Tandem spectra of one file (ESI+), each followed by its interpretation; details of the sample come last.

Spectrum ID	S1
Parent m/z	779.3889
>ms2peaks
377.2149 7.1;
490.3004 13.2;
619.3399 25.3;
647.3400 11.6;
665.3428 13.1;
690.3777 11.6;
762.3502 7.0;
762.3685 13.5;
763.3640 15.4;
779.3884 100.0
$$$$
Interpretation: Ion formula probably C33H56N8NaO12+. Observed at 8.9 min. Energy setting: 15.
Assigned peaks: 762.3685 C33H53N7NaO12+ loss of NH3; 763.3640 C32H52N8NaO12+ loss of CH4; 779.3884 C33H56N8NaO12+ (precursor)

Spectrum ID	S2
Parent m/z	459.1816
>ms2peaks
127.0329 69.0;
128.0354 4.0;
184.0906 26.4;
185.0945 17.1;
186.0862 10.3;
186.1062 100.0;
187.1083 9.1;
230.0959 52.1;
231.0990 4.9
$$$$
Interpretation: Ion formula probably C18H31N6O4S2+. Observed at 9.0 min. Energy setting: 15.
Assigned peaks: 127.0329 C5H7N2S+; 184.0906 C8H14N3S+; 185.0945 C11H11N3+•; 186.1062 C8H16N3S+

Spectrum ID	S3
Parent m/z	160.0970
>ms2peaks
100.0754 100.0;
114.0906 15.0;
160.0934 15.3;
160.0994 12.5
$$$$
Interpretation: Likely formula C7H13NO3 ([M+H]+, ion C7H14NO3+). This scan alone may not settle the call. Observed at 9.2 min. Energy setting: 15.
Assigned peaks: 100.0754 C5H10NO+ loss of C2H4O2; 114.0906 C6H12NO+ loss of CH2O2
Possible structures for C7H13NO3 [M+H]+ (probability): C2:0 N-Acyl 5-aminovaleric acid, CC(=O)NCCCCC(=O)O: 0.10; not listed: 0.90

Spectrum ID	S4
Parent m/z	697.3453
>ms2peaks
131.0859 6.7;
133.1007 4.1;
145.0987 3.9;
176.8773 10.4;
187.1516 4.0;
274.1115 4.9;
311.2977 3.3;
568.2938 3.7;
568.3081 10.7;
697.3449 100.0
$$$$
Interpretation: By mass alone: 133.1007 C10H13+, 131.0859 C10H11+. Observed at 9.3 min. Energy setting: 15.

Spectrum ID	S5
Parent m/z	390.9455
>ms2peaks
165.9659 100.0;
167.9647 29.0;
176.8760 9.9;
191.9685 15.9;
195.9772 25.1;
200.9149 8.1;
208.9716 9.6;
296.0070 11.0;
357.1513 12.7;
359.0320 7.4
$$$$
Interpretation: Reads as inorganic or metal-containing ion. This scan alone may not settle the call. Observed at 9.8 min. Energy setting: 15.

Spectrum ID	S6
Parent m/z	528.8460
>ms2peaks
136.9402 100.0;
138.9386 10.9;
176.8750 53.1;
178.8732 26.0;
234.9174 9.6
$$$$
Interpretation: Reads as inorganic or metal-containing ion. Observed at 9.8 min. Energy setting: 15.

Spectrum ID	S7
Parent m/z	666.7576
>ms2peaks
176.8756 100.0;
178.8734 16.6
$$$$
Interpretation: Reads as inorganic or metal-containing ion. Observed at 9.8 min. Energy setting: 15.

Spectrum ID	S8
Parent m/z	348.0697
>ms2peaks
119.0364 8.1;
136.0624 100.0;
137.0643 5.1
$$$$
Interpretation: Likely adenosine 5'-monophosphate, Nc1ncnc2c1ncn2C1OC(COP(=O)(O)O)C(O)C1O or a close isomer (C10H14N5O7P, [M+H]+). Observed at 10.3 min. Energy setting: 15.
Assigned peaks: 136.0624 C5H6N5+
Possible structures for C10H14N5O7P [M+H]+ (probability): adenosine 5'-monophosphate, Nc1ncnc2c1ncn2C1OC(COP(=O)(O)O)C(O)C1O: 0.30; 3'-AMP, Nc1ncnc2c1ncn2C1OC(CO)C(OP(=O)(O)O)C1O: 0.05; 2'-Adenylic acid, Nc1ncnc2c1ncn2C1OC(CO)C(O)C1OP(=O)(O)O: 0.04; not listed: 0.61

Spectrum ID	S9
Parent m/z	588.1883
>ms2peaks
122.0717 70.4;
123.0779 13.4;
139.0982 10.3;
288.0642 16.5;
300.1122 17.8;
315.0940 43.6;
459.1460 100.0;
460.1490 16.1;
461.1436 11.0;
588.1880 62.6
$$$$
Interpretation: Likely formula C22H33N7O8S2 ([M+H]+, ion C22H34N7O8S2+). Observed at 10.4 min. Energy setting: 15.
Assigned peaks: 122.0717 C6H8N3+; 139.0982 C6H11N4+; 459.1460 C20H23N6O5S+; 588.1880 C22H34N7O8S2+ (precursor)
Possible structures for C22H33N7O8S2 [M+H]+ (probability): CC(=C(CCO)SSCC(NC(=O)CCC(N)C(=O)O)C(=O)NCC(=O)O)N(C=O)Cc1cnc(C)nc1N (in silico): 0.15; not listed: 0.85

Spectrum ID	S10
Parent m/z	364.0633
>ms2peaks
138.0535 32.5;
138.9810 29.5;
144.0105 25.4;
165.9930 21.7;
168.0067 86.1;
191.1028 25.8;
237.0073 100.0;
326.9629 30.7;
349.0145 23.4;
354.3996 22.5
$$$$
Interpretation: Not annotated. Observed at 10.5 min. Energy setting: 15.

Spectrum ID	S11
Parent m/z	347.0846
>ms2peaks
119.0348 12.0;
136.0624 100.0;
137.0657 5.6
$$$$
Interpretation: [M+H]+ of C10H15N6O6P; a weak lead is NCC1OC(n2cnc3c(N)ncnc32)C(O)C1OP(=O)(O)O or something close to it. Observed at 10.5 min. Energy setting: 15.
Assigned peaks: 136.0624 C5H6N5+
Possible structures for C10H15N6O6P [M+H]+ (probability): NCC1OC(n2cnc3c(N)ncnc32)C(O)C1OP(=O)(O)O: 0.26; Nc1ncnc2c1ncn2C1OC(CO)C(OP(N)(=O)O)C1O (in silico): 0.03; not listed: 0.71

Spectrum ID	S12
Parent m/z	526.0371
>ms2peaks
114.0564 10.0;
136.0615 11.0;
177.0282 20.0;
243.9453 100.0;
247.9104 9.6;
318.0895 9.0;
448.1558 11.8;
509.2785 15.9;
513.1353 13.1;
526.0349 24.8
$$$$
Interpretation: Reads as inorganic or metal-containing ion. This scan alone may not settle the call. Observed at 10.8 min. Energy setting: 15.

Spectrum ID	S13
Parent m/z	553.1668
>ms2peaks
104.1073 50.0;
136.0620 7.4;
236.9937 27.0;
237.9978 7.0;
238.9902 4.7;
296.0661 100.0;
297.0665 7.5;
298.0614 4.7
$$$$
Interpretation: Ion formula probably C16H40KN2O12P2+. Another ion of the same compound would help confirm this. Observed at 10.9 min. Energy setting: 15.
Assigned peaks: 104.1073 C5H14NO+

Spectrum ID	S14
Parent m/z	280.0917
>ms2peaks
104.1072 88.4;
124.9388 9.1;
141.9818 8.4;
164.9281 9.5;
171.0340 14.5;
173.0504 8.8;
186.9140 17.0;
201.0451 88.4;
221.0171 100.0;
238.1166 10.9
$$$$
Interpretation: Ion formula probably C8H20NNaO6P+. This scan alone may not settle the call. Observed at 11.5 min. Energy setting: 15.

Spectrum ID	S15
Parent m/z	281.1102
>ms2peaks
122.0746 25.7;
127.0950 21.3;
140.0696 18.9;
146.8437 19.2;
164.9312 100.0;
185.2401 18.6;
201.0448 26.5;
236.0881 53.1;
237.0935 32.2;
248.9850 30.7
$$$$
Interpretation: Composition C11H18N2NaO5+; not identified further. Another ion of the same compound would help confirm this. Much of the strong signal is not assigned to this ion. Observed at 11.9 min. Energy setting: 15.

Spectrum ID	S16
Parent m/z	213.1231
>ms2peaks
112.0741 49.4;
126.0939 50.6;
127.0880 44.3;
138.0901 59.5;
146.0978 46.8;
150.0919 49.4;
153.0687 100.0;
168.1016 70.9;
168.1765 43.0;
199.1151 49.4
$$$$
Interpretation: Losses from the precursor: CH3NO to 168.1016. By mass alone: 150.0919 C9H12NO+. Observed at 11.9 min. Energy setting: 15.

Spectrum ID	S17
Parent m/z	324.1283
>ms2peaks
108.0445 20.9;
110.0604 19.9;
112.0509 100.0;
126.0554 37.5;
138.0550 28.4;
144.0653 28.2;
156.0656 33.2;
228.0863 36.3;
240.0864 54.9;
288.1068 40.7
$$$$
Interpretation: Composition C12H22NO9+; not identified further. Observed at 11.9 min. Energy setting: 15.
Assigned peaks: 108.0445 C6H6NO+; 110.0604 C6H8NO+; 126.0554 C6H8NO2+; 138.0550 C7H8NO2+; 144.0653 C6H10NO3+; 156.0656 C7H10NO3+; 228.0863 C10H14NO5+ loss of C2H8O4; 240.0864 C11H14NO5+ loss of CH8O4; 288.1068 C12H18NO7+ loss of 2 H2O

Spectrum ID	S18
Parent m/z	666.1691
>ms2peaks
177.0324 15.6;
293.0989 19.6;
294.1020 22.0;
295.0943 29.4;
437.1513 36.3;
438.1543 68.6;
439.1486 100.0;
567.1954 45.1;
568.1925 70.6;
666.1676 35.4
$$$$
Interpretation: Losses from the precursor: H3PO4 to 568.1925. Observed at 12.0 min. Energy setting: 15.

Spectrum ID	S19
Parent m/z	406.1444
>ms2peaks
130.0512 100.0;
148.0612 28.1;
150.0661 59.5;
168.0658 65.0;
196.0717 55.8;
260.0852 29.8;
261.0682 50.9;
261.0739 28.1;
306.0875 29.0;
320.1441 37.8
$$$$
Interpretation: Composition C15H24N3O10+; not identified further. Likely class: Carboxylic acids and derivatives. This scan alone may not settle the call. Observed at 12.2 min. Energy setting: 15.
Assigned peaks: 148.0612 C5H10NO4+; 150.0661 C7H8N3O+; 168.0658 C8H10NO3+; 196.0717 C8H10N3O3+; 261.0739 C12H11N3O4+•; 320.1441 C12H22N3O7+ loss of C3H2O3

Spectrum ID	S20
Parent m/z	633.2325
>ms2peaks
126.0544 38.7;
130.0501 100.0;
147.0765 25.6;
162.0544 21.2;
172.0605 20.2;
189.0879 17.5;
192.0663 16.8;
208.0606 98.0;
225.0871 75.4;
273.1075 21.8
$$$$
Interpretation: By mass alone: 147.0765 C5H11N2O3+, 130.0501 C5H8NO3+. Observed at 12.4 min. Energy setting: 15.

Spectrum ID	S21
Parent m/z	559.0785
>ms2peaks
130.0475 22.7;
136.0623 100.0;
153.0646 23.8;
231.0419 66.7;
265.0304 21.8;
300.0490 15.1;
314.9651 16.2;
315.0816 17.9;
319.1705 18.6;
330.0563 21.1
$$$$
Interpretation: No confident match or formula. Observed at 12.4 min. Energy setting: 15.

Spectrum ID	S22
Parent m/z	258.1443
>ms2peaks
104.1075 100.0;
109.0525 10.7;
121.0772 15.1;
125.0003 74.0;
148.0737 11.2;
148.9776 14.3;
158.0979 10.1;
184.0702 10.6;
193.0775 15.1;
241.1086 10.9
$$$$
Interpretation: By mass alone: 104.1075 C5H14NO+. Possible markers: 104.1075 (choline). Observed at 12.7 min. Energy setting: 15.

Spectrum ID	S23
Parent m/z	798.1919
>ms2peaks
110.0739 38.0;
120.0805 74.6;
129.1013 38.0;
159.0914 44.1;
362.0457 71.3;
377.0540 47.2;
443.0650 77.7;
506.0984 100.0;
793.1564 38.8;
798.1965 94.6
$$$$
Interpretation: By mass alone: 159.0914 C10H11N2+, 120.0805 C8H10N+. Possible markers: 159.0914 (tryptophan immonium), 120.0805 (phenylalanine immonium). The spectrum may be mixed. Observed at 12.9 min. Energy setting: 15.

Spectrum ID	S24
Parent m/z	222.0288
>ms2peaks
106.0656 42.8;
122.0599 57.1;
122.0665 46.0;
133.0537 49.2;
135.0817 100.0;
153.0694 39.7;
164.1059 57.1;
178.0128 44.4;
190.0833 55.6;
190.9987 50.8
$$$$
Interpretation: Composition C5H14KNO4P+; not identified further. Another ion of the same compound would help confirm this. Much of the strong signal is not assigned to this ion. Observed at 13.1 min. Energy setting: 15.

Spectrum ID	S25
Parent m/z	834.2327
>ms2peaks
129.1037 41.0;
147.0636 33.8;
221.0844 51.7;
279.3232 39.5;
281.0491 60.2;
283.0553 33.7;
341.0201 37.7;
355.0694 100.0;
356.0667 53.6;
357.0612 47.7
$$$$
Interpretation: Unknown. The spectrum may be mixed. Observed at 13.3 min. Energy setting: 15.

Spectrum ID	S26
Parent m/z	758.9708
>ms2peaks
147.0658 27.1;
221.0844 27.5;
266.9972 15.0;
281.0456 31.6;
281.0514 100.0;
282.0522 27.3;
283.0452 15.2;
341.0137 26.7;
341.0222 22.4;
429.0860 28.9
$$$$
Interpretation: Unknown. The spectrum may be mixed. Observed at 13.4 min. Energy setting: 15.

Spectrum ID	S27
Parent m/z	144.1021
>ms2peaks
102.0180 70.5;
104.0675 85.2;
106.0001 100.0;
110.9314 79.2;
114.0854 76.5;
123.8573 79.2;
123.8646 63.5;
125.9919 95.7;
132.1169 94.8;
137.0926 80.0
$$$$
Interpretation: Ion formula probably C7H14NO2+. This scan alone may not settle the call. Much of the strong signal is not assigned to this ion. Observed at 13.5 min. Energy setting: 15.

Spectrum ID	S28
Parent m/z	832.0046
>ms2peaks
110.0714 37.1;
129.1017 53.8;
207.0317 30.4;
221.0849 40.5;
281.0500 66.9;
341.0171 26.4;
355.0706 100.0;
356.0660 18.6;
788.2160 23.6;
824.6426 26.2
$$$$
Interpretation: By mass alone: 110.0714 C5H8N3+. Possible markers: 110.0714 (histidine immonium). The spectrum may be mixed. Observed at 13.6 min. Energy setting: 15.

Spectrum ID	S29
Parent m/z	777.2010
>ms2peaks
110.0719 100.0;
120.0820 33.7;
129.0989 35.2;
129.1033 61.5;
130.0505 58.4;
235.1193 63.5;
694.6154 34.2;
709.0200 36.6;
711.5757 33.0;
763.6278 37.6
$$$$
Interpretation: By mass alone: 130.0505 C5H8NO3+, 129.1033 C6H13N2O+. The spectrum may be mixed. Observed at 13.6 min. Energy setting: 15.

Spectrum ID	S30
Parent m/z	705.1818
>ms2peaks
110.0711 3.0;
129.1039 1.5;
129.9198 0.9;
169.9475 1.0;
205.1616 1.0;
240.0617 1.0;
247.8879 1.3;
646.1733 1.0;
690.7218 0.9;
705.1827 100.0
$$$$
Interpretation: By mass alone: 110.0711 C5H8N3+. Possible markers: 110.0711 (histidine immonium). The spectrum may be mixed. Observed at 13.6 min. Energy setting: 15.

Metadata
MS platform: Waters SYNAPT G2-S
